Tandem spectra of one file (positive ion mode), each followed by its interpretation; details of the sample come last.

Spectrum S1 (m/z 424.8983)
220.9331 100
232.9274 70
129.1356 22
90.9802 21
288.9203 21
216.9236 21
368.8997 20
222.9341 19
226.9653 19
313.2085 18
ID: Reads as inorganic or metal-containing ion. A better scan would help confirm this. Retention time: 796 s.

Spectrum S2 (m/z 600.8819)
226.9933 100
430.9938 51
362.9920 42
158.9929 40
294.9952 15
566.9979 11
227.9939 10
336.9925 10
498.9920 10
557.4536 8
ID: Reads as inorganic or metal-containing ion. A better scan would help confirm this. Retention time: 768 s.

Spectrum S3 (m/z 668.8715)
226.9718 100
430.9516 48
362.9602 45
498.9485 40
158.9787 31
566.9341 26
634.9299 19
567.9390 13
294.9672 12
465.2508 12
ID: Reads as inorganic or metal-containing ion. Retention time: 781 s.

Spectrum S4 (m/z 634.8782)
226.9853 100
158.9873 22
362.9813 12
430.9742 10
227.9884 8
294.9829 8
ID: Reads as inorganic or metal-containing ion. A better scan would help confirm this. Retention time: 775 s.

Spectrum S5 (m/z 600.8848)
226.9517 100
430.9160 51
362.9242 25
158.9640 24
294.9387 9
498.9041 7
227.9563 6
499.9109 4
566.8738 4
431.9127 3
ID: Reads as inorganic or metal-containing ion. Retention time: 791 s.

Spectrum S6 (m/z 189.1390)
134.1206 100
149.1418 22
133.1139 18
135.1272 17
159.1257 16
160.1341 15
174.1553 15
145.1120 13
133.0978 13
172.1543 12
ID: Tentative composition C12H17N2+. A better scan would help confirm this. Some main peaks are unassigned, so the spectrum may be mixed. Retention time: 767 s.

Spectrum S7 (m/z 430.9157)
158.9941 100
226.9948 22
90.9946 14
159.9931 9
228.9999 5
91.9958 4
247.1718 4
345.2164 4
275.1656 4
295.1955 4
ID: Reads as inorganic or metal-containing ion. A better scan would help confirm this. Retention time: 758 s.

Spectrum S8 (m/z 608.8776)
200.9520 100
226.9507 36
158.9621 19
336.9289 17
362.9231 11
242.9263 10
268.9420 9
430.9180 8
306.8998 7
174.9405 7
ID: Reads as inorganic or metal-containing ion. A better scan would help confirm this. Retention time: 792 s.

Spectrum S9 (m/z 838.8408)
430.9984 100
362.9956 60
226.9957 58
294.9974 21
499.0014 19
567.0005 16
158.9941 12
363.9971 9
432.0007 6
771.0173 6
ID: Probably not a sample metabolite as such: salt cluster ion, C12H12O24Na13+. A better scan would help confirm this. Retention time: 758 s.

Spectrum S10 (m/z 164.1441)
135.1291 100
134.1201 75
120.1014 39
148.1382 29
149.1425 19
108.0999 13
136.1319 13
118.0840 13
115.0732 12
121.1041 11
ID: Tentative composition C11H18N+. A better scan would help confirm this. Some main peaks are unassigned, so the spectrum may be mixed. Retention time: 769 s.

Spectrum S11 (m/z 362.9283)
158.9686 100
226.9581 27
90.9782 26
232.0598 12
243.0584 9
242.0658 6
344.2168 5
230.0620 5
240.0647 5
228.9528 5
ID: Reads as inorganic or metal-containing ion. A better scan would help confirm this. Retention time: 786 s.

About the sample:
Species named by the depositors: Scleractinia
Acquired on: maXis
Preparation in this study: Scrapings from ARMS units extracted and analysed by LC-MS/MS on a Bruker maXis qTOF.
This injection: method: maXis qTOF LC-MS; material: ARMS unit scrapings; setting: coral reef with pH gradient, Papua New Guinea
Study: Papua New Guinea pH gradient ARMS
